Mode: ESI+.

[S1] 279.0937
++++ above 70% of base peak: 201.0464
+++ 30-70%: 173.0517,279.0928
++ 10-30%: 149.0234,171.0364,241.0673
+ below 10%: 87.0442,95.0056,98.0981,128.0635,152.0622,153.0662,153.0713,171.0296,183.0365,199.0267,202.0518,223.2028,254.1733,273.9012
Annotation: [M+H]+ of C18H15OP; best candidate, uncertain: Triphenylphosphine oxide, O=P(c1ccccc1)(c1ccccc1)c1ccccc1. Observed at 12.3 min. CE 15.
Chance of each structure for C18H15OP [M+H]+: Triphenylphosphine oxide, O=P(c1ccccc1)(c1ccccc1)c1ccccc1: 0.67; none of these: 0.33
Fragment ions: 201.0464 = C12H10OP+ loss of C6H6; 279.0928 = precursor

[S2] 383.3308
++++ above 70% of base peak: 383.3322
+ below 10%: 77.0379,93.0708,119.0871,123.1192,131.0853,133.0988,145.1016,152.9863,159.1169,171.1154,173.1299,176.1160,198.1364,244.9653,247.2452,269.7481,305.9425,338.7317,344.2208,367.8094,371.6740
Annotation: Tentative composition C27H43O+. Observed at 12.3 min. CE 15.

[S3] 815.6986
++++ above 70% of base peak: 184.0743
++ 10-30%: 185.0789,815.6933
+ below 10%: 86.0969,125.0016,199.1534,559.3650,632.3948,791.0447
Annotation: Likely the lipid SM 42:1;O2 (C47H95N2O6P, [M+H]+). The spectrum may be mixed. Observed at 12.4 min. CE 15.
Fragment ions: 86.0969 = C5H12N+; 815.6933 = precursor

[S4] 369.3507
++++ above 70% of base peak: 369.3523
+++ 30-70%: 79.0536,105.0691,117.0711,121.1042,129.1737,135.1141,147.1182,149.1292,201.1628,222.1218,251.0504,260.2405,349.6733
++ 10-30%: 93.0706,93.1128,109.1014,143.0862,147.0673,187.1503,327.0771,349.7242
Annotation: Formula: undetermined. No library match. Observed at 12.3 min. CE 15.

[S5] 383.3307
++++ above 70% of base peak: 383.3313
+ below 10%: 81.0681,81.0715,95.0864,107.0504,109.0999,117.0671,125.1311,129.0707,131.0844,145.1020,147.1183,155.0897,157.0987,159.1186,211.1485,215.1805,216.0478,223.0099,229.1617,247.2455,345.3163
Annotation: Tentative composition C27H43O+. Observed at 12.4 min. CE 15.

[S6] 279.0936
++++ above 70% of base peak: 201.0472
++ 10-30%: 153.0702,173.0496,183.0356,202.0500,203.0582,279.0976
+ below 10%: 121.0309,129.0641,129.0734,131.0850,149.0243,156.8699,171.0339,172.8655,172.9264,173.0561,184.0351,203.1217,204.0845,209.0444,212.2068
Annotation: [M+H]+ of C18H15OP; best candidate, uncertain: Triphenylphosphine oxide, O=P(c1ccccc1)(c1ccccc1)c1ccccc1. Observed at 12.4 min. CE 15.
Chance of each structure for C18H15OP [M+H]+: Triphenylphosphine oxide, O=P(c1ccccc1)(c1ccccc1)c1ccccc1: 0.62; none of these: 0.38
Fragment ions: 201.0472 = C12H10OP+ loss of C6H6

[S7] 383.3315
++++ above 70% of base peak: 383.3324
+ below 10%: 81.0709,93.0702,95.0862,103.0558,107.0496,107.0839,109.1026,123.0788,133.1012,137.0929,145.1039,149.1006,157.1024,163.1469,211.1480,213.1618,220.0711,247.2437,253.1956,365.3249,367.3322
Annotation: Tentative composition C27H43O+. Likely class: Steroids and steroid derivatives. Observed at 12.4 min. CE 15.
Chance of each structure: alfacalcidol, C=C1C(=CC=C2CCCC3(C)C2CCC3C(C)CCCC(C)C)CC(O)CC1O as [M+H-H2O]+: 0.06; 4beta,7alpha-dihydroxycholesterol, CC(C)CCCC(C)C1CCC2C3C(O)C=C4C(O)C(O)CCC4(C)C3CCC12C as [M+H-2H2O]+: 0.05; 7alpha,25-dihydroxycholesterol, CC(CCCC(C)(C)O)C1CCC2C3C(O)C=C4CC(O)CCC4(C)C3CCC12C as [M+H-2H2O]+: 0.05; none of these: 0.84
Fragment ions: 81.0709 = C6H9+; 93.0702 = C7H9+; 95.0862 = C7H11+; 107.0496 = C7H7O+; 107.0839 = C8H11+; 109.1026 = C8H13+; 123.0788 = C8H11O+; 133.1012 = C10H13+; 157.1024 = C12H13+; 163.1469 = C12H19+; 211.1480 = C16H19+ loss of C11H24O; 213.1618 = C16H21+ loss of C11H22O; 247.2437 = C18H31+ loss of C9H12O; 253.1956 = C19H25+ loss of C8H18O; 383.3324 = precursor

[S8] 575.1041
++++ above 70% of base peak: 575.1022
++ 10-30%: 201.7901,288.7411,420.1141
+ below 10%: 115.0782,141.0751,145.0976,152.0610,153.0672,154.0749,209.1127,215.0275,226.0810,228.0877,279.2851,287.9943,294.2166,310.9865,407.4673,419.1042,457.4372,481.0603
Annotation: Formula: undetermined. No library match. Observed at 12.4 min. CE 15.

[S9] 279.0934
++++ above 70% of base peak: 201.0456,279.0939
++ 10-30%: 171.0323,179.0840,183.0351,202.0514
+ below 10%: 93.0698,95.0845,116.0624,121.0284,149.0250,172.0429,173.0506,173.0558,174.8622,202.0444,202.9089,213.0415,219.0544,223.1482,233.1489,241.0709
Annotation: [M+H]+ of C18H15OP; best candidate, uncertain: Triphenylphosphine oxide, O=P(c1ccccc1)(c1ccccc1)c1ccccc1. Observed at 12.3 min. CE 15.
Chance of each structure for C18H15OP [M+H]+: Triphenylphosphine oxide, O=P(c1ccccc1)(c1ccccc1)c1ccccc1: 0.62; none of these: 0.38
Fragment ions: 201.0456 = C12H10OP+ loss of C6H6; 279.0939 = precursor

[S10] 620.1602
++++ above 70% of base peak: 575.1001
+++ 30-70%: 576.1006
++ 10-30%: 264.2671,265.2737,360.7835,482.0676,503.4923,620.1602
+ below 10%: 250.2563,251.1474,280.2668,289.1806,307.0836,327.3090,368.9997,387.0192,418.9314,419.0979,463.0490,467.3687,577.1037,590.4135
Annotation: Mass differences fit C2H7N to 575.1001. Candidate ion formulas, none certain: C20H36N3O15P2+ (73% of fragment height). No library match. Observed at 12.3 min. CE 15.

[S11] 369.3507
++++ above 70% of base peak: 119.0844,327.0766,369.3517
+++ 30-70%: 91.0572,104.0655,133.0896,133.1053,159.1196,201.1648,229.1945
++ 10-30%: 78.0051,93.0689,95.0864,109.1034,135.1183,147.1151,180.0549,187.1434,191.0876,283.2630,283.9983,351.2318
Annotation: Formula: undetermined. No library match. Observed at 12.3 min. CE 15.

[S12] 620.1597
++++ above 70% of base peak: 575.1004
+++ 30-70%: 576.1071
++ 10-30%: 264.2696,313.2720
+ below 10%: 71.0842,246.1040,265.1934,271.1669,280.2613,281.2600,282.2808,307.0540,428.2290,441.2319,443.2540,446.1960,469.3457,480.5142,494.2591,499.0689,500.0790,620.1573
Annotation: Mass differences fit C2H7N to 575.1004. Formula: undetermined. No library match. Observed at 12.4 min. CE 15.

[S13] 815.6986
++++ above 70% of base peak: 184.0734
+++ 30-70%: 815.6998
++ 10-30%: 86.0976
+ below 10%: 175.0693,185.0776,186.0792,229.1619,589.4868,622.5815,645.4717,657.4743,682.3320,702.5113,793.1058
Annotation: Likely the lipid SM 42:1;O2 (C47H95N2O6P, [M+H]+). The spectrum may be mixed. Observed at 12.4 min. CE 15.
Fragment ions: 86.0976 = C5H12N+; 589.4868 = C34H70O5P+; 815.6998 = precursor

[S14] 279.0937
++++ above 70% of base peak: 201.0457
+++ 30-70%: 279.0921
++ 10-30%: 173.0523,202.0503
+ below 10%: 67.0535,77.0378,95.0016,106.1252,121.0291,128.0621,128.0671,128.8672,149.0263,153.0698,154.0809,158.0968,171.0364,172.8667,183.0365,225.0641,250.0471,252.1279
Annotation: [M+H]+ of C18H15OP; best candidate, uncertain: Triphenylphosphine oxide, O=P(c1ccccc1)(c1ccccc1)c1ccccc1. Likely class: Benzene and substituted derivatives. This scan alone may not settle the call. Observed at 12.3 min. CE 15.
Chance of each structure for C18H15OP [M+H]+: Triphenylphosphine oxide, O=P(c1ccccc1)(c1ccccc1)c1ccccc1: 0.58; none of these: 0.42
Fragment ions: 201.0457 = C12H10OP+ loss of C6H6; 279.0921 = precursor

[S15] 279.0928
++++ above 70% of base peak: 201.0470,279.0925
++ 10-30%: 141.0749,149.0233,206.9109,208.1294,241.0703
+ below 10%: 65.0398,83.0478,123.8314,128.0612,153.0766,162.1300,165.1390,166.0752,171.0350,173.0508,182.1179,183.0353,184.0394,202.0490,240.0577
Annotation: [M+H]+ of C18H15OP; best candidate, uncertain: Triphenylphosphine oxide, O=P(c1ccccc1)(c1ccccc1)c1ccccc1. Observed at 12.4 min. CE 15.
Chance of each structure for C18H15OP [M+H]+: Triphenylphosphine oxide, O=P(c1ccccc1)(c1ccccc1)c1ccccc1: 0.62; none of these: 0.38
Fragment ions: 201.0470 = C12H10OP+ loss of C6H6; 279.0925 = precursor

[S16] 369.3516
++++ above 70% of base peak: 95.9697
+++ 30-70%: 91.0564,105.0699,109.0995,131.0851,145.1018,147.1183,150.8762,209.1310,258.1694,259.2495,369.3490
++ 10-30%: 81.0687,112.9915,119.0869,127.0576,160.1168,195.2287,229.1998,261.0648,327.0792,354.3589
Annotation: Tentative composition C27H45+. Some main peaks are unassigned, so the spectrum may be mixed. Observed at 12.4 min. CE 15.

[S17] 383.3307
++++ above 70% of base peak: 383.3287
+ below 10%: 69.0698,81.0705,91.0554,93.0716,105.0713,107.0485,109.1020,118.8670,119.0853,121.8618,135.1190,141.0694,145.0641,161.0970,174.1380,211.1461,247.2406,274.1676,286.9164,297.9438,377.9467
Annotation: Ion formula C27H43O+; adduct and structure open. This scan alone may not settle the call. Observed at 12.3 min. CE 15.

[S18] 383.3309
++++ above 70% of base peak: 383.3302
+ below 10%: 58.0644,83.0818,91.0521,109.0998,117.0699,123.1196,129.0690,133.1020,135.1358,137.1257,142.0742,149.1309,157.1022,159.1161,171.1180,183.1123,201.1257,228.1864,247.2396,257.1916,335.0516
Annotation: Tentative composition C27H43O+. Observed at 12.3 min. CE 15.
Chance of each structure: 7-dehydrodesmosterol, CC(C)=CCCC(C)C1CCC2C3=CC=C4CC(O)CCC4(C)C3CCC21C as [M+H]+: 0.09; alfacalcidol, C=C1C(=CC=C2CCCC3(C)C2CCC3C(C)CCCC(C)C)CC(O)CC1O as [M+H-H2O]+: 0.06; none of these: 0.85
Fragment ions: 91.0521 = C7H7+; 109.0998 = C8H13+; 117.0699 = C9H9+; 129.0690 = C10H9+; 133.1020 = C10H13+; 149.1309 = C11H17+; 157.1022 = C12H13+; 159.1161 = C12H15+; 171.1180 = C13H15+; 201.1257 = C14H17O+ loss of C13H26; 247.2396 = C18H31+ loss of C9H12O; 257.1916 = C18H25O+ loss of C9H18; 383.3302 = precursor

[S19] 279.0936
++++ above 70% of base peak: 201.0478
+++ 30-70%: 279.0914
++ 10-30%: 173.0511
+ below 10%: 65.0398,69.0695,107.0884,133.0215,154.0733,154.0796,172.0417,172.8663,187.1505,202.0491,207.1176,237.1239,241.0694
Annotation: [M+H]+ of C18H15OP; best candidate, uncertain: Triphenylphosphine oxide, O=P(c1ccccc1)(c1ccccc1)c1ccccc1. Likely class: Benzene and substituted derivatives. Observed at 12.4 min. CE 15.
Chance of each structure for C18H15OP [M+H]+: Triphenylphosphine oxide, O=P(c1ccccc1)(c1ccccc1)c1ccccc1: 0.67; none of these: 0.33
Fragment ions: 201.0478 = C12H10OP+ loss of C6H6; 279.0914 = precursor

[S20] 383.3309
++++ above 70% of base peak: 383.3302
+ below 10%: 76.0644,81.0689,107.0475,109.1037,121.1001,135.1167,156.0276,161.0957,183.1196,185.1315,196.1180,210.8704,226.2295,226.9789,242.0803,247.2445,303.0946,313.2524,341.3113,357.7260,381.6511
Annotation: Ion formula C27H43O+; adduct and structure open. This scan alone may not settle the call. Observed at 12.3 min. CE 15.

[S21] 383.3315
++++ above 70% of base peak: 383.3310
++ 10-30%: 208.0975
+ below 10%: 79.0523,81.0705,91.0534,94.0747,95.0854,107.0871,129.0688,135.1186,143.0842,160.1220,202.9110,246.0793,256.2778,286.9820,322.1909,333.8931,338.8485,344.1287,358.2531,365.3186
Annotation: Ion formula C27H43O+; adduct and structure open. This scan alone may not settle the call. Observed at 12.4 min. CE 15.

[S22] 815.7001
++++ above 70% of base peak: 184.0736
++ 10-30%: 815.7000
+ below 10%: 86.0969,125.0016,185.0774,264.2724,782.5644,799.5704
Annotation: Likely the lipid SM 42:1;O2 (C47H95N2O6P, [M+H]+). The spectrum may be mixed. Observed at 12.4 min. CE 15.
Fragment ions: 86.0969 = C5H12N+; 815.7000 = precursor

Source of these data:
MS platform: Waters SYNAPT G2-S
